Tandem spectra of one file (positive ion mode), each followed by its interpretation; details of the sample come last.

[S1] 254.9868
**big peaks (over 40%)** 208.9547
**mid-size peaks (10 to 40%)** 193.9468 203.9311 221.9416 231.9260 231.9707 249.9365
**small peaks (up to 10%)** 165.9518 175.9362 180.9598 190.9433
Reads as inorganic or metal-containing ion. Confidence 0.80. Elutes at 33 s.

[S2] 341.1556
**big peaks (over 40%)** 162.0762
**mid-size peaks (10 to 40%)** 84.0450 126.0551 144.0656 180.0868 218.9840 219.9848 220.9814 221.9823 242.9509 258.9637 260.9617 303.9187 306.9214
C12H25N2O9+; most likely C12H24N2O9 as [M+H]+. No structure assigned. Elutes at 34 s.

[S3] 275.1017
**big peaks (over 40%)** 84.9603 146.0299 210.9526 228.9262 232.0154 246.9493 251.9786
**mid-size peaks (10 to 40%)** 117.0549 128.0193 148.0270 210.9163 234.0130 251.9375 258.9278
Small ions: 117.0549 C5H9O3+. Elutes at 34 s.

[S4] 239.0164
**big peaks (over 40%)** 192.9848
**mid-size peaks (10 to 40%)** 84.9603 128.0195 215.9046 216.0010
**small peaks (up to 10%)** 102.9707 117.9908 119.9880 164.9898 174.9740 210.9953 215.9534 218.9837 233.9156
Probably not a sample metabolite as such: calcium adduct ion, CaC8H11N2O2S+. Confidence 0.64. Elutes at 34 s.

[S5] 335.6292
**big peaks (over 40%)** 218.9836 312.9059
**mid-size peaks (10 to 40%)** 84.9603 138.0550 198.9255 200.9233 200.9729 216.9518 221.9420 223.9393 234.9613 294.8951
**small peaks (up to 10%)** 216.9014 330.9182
Reads as inorganic or metal-containing ion. Confidence 0.65. Elutes at 34 s.

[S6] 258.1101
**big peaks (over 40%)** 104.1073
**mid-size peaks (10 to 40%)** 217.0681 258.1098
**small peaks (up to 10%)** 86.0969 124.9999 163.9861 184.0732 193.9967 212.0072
Small ions: 104.1073 C5H14NO+, 86.0969 C5H12N+. Tentative formulas, best first: C8H21NO6P+, score 0.62. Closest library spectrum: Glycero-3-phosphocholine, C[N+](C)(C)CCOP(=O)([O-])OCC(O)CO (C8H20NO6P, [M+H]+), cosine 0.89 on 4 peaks; too weak to name it. Elutes at 38 s.

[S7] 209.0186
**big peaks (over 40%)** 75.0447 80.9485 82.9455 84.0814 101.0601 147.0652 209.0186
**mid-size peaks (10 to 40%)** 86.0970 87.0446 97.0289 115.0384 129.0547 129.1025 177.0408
No annotation. Elutes at 39 s.

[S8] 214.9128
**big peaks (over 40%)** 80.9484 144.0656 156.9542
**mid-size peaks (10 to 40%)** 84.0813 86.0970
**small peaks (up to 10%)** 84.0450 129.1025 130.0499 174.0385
Reads as inorganic or metal-containing ion. Confidence 0.80. Elutes at 39 s.

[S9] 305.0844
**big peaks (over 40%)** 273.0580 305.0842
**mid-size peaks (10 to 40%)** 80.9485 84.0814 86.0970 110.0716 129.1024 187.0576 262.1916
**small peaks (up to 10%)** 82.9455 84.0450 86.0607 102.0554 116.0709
Losses from the precursor: CH4O to 273.0580. Small ions: 116.0709 C5H10NO2+, 110.0716 C5H8N3+, 102.0554 C4H8NO2+, 86.0970 C5H12N+, 86.0607 C4H8NO+, 84.0814 C5H10N+, 84.0450 C4H6NO+. Elutes at 39 s.

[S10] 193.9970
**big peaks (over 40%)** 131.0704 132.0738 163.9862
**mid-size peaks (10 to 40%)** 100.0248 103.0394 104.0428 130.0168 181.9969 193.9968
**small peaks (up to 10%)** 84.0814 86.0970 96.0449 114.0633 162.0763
Losses from the precursor: CH2O to 163.9862. Elutes at 40 s.

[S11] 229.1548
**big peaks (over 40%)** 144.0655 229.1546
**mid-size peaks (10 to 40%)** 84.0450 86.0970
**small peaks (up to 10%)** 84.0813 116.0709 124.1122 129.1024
C11H21N2O3+; most likely C11H20N2O3 as [M+H]+. No structure assigned. Class: Carboxylic acids and derivatives. Confidence 0.75. Elutes at 54 s.

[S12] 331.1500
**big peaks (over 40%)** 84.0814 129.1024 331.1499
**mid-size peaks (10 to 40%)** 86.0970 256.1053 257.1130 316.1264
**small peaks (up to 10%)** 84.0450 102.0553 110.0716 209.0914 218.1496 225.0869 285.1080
Losses from the precursor: C2H6O to 285.1080. C14H23N2O7+; most likely C14H22N2O7 as [M+H]+. No structure assigned. This scan alone may not settle the call. Confidence 0.87. Elutes at 54 s.

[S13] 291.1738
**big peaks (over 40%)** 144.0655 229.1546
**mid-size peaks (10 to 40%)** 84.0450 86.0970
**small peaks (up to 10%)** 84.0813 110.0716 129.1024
Small ions: 144.0655 C6H10NO3+, 86.0970 C5H12N+, 84.0813 C5H10N+, 84.0450 C4H6NO+. Tentative formulas, best first: C13H27N2O3S+, score 0.72. Top candidate: [M+H]+ of C13H26N2O3S. Elutes at 54 s.

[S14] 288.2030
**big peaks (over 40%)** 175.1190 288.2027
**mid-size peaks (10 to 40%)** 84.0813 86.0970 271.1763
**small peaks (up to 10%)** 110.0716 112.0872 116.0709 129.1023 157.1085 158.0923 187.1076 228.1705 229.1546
Losses from the precursor: NH3 to 271.1763. Likely isoleucylarginine, CCC(C)C(N)C(=O)NC(CCCN=C(N)N)C(=O)O or a close isomer (C12H25N5O3, [M+H]+). Confidence 0.74. Elutes at 55 s.
Possible structures for C12H25N5O3 [M+H]+ (probability): LR dipeptide, CC(C)CC(N)C(=O)NC(CCCN=C(N)N)C(=O)O (24%); isoleucylarginine, CCC(C)C(N)C(=O)NC(CCCN=C(N)N)C(=O)O (13%); not listed (63%)

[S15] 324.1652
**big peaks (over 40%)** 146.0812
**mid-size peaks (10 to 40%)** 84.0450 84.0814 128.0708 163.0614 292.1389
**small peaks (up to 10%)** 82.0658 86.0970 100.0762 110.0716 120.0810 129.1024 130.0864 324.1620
Losses from the precursor: CH4O to 292.1389. Ion formula probably C13H26NO8+. Confidence 0.65. Elutes at 56 s.

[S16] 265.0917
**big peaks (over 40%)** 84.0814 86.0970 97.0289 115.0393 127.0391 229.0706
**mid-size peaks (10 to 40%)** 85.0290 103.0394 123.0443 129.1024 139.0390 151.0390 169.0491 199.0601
Losses from the precursor: 2 H2O to 229.0706, C6H10O5 to 103.0394, C6H12O6 to 85.0290. Small ions: 129.1024 C6H13N2O+, 127.0391 C6H7O3+, 115.0393 C5H7O3+, 103.0394 C4H7O3+, 97.0289 C5H5O2+, 86.0970 C5H12N+, 85.0290 C4H5O2+, 84.0814 C5H10N+. Elutes at 59 s.

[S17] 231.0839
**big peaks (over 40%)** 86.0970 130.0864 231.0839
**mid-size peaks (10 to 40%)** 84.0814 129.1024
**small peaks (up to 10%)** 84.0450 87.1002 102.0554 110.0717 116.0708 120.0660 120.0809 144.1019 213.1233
Small ions: 102.0554 C4H8NO2+, 84.0814 C5H10N+, 84.0450 C4H6NO+. Elutes at 62 s.

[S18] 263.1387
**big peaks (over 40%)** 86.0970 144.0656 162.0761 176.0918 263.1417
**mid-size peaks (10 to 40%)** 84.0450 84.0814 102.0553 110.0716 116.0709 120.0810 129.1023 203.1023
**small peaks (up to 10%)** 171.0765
Ion formula probably C14H19N2O3+. Another ion of the same compound would help confirm this. Confidence 0.66. Elutes at 70 s.

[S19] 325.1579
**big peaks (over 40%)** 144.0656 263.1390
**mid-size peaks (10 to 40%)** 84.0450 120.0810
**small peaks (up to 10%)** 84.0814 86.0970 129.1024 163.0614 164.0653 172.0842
Small ions: 144.0656 C6H10NO3+, 84.0814 C5H10N+, 84.0450 C4H6NO+. Tentative formulas, best first: C16H25N2O3S+, score 0.83. Top candidate: [M+H]+ of C16H24N2O3S. Elutes at 79 s.

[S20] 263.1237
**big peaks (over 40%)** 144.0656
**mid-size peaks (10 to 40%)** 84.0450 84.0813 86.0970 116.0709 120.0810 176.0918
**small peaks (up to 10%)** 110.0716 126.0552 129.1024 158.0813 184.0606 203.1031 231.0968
C10H19N2O6+; most likely C10H18N2O6 as [M+H]+. No structure assigned. Class: Carboxylic acids and derivatives. Confidence 0.86. Elutes at 81 s.

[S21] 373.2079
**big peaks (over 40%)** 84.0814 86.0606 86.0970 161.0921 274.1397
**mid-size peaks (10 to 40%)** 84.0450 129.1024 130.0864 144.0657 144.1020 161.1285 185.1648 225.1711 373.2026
C16H29N4O6+; most likely C16H28N4O6 as [M+H]+. No structure assigned. Confidence 0.84. Elutes at 83 s.

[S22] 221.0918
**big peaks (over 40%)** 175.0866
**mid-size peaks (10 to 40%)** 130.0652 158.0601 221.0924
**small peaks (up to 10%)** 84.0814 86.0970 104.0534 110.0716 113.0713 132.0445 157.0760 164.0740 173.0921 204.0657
Losses from the precursor: CH2O2 to 175.0866. Tentatively Oxindolylalanine, NC(CC1C(=O)Nc2ccccc21)C(=O)O (C11H12N2O3, [M+H]+). Confidence 0.63. Elutes at 86 s.
Possible structures for C11H12N2O3 [M+H]+ (probability): Oxindolylalanine, NC(CC1C(=O)Nc2ccccc21)C(=O)O (63%); O=C(O)C1CC2c3ccccc3NOC2N1 (4%); 2-(3-amino-2-oxo-3,4-dihydro-1H-quinolin-4-yl)acetic acid, NC1C(=O)Nc2ccccc2C1CC(=O)O (4%); O=C(O)C1CC2(O)c3ccccc3NC2N1 (3%); not listed (26%)

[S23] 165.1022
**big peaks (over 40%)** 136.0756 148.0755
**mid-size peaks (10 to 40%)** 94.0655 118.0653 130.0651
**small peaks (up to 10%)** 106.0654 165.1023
Losses from the precursor: NH3 to 148.0755, H2O + NH3 to 130.0651. [M+H]+ of C9H12N2O, probably Kynuramine, NCCC(=O)c1ccccc1N. Confidence 0.80. Elutes at 98 s.
Possible structures for C9H12N2O [M+H]+ (probability): Kynuramine, NCCC(=O)c1ccccc1N (80%); not listed (20%)

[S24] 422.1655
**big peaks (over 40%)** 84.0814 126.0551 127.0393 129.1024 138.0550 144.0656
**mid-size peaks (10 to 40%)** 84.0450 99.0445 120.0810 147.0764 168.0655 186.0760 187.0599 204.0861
Ion formula probably C17H28NO11+. Confidence 0.88. Elutes at 101 s.

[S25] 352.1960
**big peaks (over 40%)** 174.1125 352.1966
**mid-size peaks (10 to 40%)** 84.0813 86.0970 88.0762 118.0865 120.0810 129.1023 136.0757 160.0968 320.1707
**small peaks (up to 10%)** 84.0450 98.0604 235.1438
Losses from the precursor: CH4O to 320.1707. Ion formula probably C15H30NO8+. Confidence 0.65. Elutes at 103 s.

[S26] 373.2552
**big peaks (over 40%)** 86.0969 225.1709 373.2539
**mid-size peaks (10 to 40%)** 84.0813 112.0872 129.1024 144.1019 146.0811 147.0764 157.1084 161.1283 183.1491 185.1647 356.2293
Losses from the precursor: NH3 to 356.2293. Small ions: 161.1283 C7H17N2O2+, 157.1084 C6H13N4O+, 146.0811 C6H12NO3+, 144.1019 C7H14NO2+, 129.1024 C6H13N2O+, 112.0872 C5H10N3+, 86.0969 C5H12N+, 84.0813 C5H10N+. Tentative formulas, best first: C16H33N6O4+, score 0.58. Top candidate: [M+H]+ of C16H32N6O4. Elutes at 104 s.

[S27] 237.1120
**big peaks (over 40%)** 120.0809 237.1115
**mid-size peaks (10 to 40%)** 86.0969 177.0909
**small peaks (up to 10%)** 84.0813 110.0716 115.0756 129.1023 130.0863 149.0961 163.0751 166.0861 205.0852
Losses from the precursor: C2H4O2 to 177.0909. Small ions: 149.0961 C10H13O+, 129.1023 C6H13N2O+, 86.0969 C5H12N+, 84.0813 C5H10N+. Elutes at 108 s.

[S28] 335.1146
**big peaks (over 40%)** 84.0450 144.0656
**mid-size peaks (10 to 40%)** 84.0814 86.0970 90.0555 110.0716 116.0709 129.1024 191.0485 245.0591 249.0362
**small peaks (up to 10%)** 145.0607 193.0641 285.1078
Small ions: 144.0656 C6H10NO3+, 129.1024 C6H13N2O+, 116.0709 C5H10NO2+, 110.0716 C5H8N3+, 90.0555 C3H8NO2+, 86.0970 C5H12N+, 84.0814 C5H10N+, 84.0450 C4H6NO+. Elutes at 117 s.

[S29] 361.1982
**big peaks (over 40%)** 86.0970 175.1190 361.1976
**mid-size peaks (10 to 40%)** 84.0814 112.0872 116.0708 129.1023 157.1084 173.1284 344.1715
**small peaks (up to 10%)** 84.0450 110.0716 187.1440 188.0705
Losses from the precursor: NH3 to 344.1715. C17H25N6O3+; most likely C17H24N6O3 as [M+H]+. No structure assigned. Confidence 0.75. Elutes at 119 s.
Possible structures for C17H24N6O3 [M+H]+ (probability): tryptophylarginine, NC(N)=NCCCC(NC(=O)C(N)Cc1c[nH]c2ccccc12)C(=O)O (38%); N=C(N)NCCCC(N)C(=O)NC(Cc1c[nH]c2ccccc12)C(=O)O (25%); not listed (37%)

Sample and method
Study organism: Lingulodinium
Acquired on: Q Exactive
Study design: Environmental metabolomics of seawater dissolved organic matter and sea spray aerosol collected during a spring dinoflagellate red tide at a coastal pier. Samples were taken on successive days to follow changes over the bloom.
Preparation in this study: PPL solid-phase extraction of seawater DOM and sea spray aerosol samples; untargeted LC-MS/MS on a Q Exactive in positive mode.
Method: positive mode
Setting: coastal pier, red tide bloom
Material: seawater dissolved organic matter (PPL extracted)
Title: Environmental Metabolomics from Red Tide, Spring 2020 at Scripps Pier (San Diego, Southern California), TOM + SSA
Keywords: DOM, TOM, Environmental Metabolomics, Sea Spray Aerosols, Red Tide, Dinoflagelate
